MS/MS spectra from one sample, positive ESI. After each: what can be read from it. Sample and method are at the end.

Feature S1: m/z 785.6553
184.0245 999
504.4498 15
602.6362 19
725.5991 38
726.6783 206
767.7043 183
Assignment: Ion formula probably C45H90N2O6P+. Observed at 21.9 min.

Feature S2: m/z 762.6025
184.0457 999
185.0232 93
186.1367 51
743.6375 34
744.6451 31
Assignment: Ion formula probably C42H85NO8P+. Observed at 21.9 min.

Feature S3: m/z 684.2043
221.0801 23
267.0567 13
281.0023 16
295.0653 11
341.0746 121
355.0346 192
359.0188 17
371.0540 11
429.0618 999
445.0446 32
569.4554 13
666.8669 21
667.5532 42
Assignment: Reads as siloxane background ion. This scan alone may not settle the call. Observed at 21.7 min.

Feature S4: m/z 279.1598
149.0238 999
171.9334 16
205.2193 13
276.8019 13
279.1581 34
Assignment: C16H23O4+; most likely C16H22O4 as [M+H]+. No structure assigned. Observed at 21.8 min.
Chance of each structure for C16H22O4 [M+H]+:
  Dibutyl phthalate, CCCCOC(=O)c1ccccc1C(=O)OCCCC (34%)
  Diisobutyl phthalate, CC(C)COC(=O)c1ccccc1C(=O)OCC(C)C (5%)
  Octyl hydrogen phthalate, CCCCCCCCOC(=O)c1ccccc1C(=O)O (5%)
  something else (56%)

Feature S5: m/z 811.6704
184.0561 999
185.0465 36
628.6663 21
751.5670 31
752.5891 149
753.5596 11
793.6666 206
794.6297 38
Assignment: The ion is C47H92N2O6P+. This scan alone may not settle the call. Some main peaks are unassigned, so the spectrum may be mixed. Observed at 22.2 min.

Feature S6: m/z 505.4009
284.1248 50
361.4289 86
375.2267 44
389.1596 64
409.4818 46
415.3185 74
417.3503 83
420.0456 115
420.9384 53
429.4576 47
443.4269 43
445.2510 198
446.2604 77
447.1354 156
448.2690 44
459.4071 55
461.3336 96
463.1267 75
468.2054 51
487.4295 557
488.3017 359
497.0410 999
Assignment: Ion formula probably C30H53N2O4+. This scan alone may not settle the call. Observed at 22.6 min.

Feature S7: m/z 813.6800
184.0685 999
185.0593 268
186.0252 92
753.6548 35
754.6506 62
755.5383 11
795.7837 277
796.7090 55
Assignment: Ion formula probably C47H94N2O6P+. Observed at 22.1 min.

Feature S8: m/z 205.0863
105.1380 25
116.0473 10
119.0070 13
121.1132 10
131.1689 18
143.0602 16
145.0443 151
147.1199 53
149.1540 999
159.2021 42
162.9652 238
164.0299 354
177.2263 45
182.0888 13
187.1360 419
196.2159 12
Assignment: Ion formula probably C12H13O3+. This scan alone may not settle the call. Some main peaks are unassigned, so the spectrum may be mixed. Observed at 22.4 min.

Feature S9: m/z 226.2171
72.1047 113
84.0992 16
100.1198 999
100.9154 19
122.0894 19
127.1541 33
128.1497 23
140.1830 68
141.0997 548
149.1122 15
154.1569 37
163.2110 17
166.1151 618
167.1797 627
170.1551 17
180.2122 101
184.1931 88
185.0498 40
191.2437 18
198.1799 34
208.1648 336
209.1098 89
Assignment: Ion formula probably C14H28NO+. This scan alone may not settle the call. Observed at 22.3 min.

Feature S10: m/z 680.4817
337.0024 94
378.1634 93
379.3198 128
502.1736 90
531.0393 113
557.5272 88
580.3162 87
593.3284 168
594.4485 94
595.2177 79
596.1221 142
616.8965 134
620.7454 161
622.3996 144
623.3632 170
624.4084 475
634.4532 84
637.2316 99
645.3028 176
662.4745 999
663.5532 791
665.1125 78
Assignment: Neutral losses: H2O to 662.4745. Ion formula probably C42H67NO4P+. Another ion of the same compound would help confirm this. Observed at 21.0 min.

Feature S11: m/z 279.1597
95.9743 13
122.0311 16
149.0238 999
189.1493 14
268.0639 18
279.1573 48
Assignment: C16H23O4+; most likely C16H22O4 as [M+H]+. No structure assigned. Class: Benzene and substituted derivatives. Observed at 21.1 min.
Chance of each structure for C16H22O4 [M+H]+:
  Octyl hydrogen phthalate, CCCCCCCCOC(=O)c1ccccc1C(=O)O (30%)
  Diisobutyl phthalate, CC(C)COC(=O)c1ccccc1C(=O)OCC(C)C (5%)
  Dibutyl phthalate, CCCCOC(=O)c1ccccc1C(=O)OCCCC (4%)
  something else (61%)

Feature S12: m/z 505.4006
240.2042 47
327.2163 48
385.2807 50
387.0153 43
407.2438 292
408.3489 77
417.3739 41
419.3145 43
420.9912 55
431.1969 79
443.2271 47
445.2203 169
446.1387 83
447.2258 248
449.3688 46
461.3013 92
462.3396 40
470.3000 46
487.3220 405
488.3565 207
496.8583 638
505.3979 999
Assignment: Ion formula probably C30H53N2O4+. This scan alone may not settle the call. Observed at 21.2 min.

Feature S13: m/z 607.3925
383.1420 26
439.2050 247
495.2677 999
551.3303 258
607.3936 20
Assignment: Neutral losses: C4H8 to 551.3303. C38H56O4P+; most likely C38H55O4P as [M+H]+. No structure assigned. Class: Organic phosphoric acids and derivatives. Observed at 21.0 min.
Chance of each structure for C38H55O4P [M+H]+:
  CC(C)(C)c1ccc(OP(=O)(Oc2ccc(C(C)(C)C)cc2C(C)(C)C)Oc2ccc(C(C)(C)C)cc2C(C)(C)C)cc1 (in silico) (16%)
  (2-tert-butylphenyl) bis(2,4-ditert-butylphenyl) phosphate, CC(C)(C)c1ccc(OP(=O)(Oc2ccccc2C(C)(C)C)Oc2ccc(C(C)(C)C)cc2C(C)(C)C)c(C(C)(C)C)c1 (4%)
  something else (80%)

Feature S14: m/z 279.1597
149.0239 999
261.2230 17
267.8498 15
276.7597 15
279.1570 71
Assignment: C16H23O4+; most likely C16H22O4 as [M+H]+. No structure assigned. Class: Benzene and substituted derivatives. Observed at 22.3 min.
Chance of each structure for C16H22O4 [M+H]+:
  Dibutyl phthalate, CCCCOC(=O)c1ccccc1C(=O)OCCCC (34%)
  Octyl hydrogen phthalate, CCCCCCCCOC(=O)c1ccccc1C(=O)O (5%)
  Diisobutyl phthalate, CC(C)COC(=O)c1ccccc1C(=O)OCC(C)C (5%)
  something else (56%)

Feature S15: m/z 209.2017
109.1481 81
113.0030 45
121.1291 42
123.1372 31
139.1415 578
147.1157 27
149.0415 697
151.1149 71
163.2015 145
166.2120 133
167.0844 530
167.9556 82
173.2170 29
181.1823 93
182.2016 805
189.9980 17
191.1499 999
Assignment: Ion formula probably C13H25N2+. This scan alone may not settle the call. Observed at 22.1 min.

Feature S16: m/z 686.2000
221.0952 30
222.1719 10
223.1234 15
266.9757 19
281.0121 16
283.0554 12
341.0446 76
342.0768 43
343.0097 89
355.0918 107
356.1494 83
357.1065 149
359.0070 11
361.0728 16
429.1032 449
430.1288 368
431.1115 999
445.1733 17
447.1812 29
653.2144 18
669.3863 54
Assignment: Reads as siloxane background ion. This scan alone may not settle the call. Observed at 21.6 min.

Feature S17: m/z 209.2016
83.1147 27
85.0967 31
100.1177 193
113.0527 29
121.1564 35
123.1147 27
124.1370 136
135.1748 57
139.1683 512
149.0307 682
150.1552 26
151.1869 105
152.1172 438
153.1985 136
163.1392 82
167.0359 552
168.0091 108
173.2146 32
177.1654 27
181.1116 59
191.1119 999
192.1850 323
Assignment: The ion is C13H25N2+. This scan alone may not settle the call. Observed at 21.4 min.

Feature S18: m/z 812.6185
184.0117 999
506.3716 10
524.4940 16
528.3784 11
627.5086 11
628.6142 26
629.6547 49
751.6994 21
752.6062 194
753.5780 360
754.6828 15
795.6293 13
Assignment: Ion formula probably C46H87NO8P+. This scan alone may not settle the call. Observed at 21.7 min.

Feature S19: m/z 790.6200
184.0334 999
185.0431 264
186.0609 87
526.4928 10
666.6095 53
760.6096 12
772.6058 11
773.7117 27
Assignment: Ion formula probably C47H84NO8+. This scan alone may not settle the call. Some main peaks are unassigned, so the spectrum may be mixed. Observed at 22.0 min.

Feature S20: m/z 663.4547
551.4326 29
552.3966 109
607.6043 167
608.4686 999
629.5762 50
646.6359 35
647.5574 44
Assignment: The ion is C42H64O4P+. This scan alone may not settle the call. Some main peaks are unassigned, so the spectrum may be mixed. Observed at 21.4 min.

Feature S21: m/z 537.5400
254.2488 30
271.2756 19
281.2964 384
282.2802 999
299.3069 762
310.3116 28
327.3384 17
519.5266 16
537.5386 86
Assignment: Likely N-[2-(hexadecanoylamino)ethyl]hexadecanamide, CCCCCCCCCCCCCCCC(=O)NCCNC(=O)CCCCCCCCCCCCCCC or a close isomer (C34H68N2O2, [M+H]+). Class: Fatty Acyls. Observed at 21.3 min.
Chance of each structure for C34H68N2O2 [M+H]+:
  N-[2-(hexadecanoylamino)ethyl]hexadecanamide, CCCCCCCCCCCCCCCC(=O)NCCNC(=O)CCCCCCCCCCCCCCC (71%)
  something else (29%)

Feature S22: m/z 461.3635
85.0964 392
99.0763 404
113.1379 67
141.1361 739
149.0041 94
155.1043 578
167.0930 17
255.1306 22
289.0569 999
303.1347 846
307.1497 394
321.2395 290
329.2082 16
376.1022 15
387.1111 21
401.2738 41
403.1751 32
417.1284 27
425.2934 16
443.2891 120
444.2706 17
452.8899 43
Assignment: Ion formula probably C29H49O4+. This scan alone may not settle the call. Some main peaks are unassigned, so the spectrum may be mixed. Observed at 22.3 min.

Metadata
Acquired on: LTQ Velos ETD
Method: LC-MS/MS lipidomics, positive mode
Run type: pooled QC
Dataset: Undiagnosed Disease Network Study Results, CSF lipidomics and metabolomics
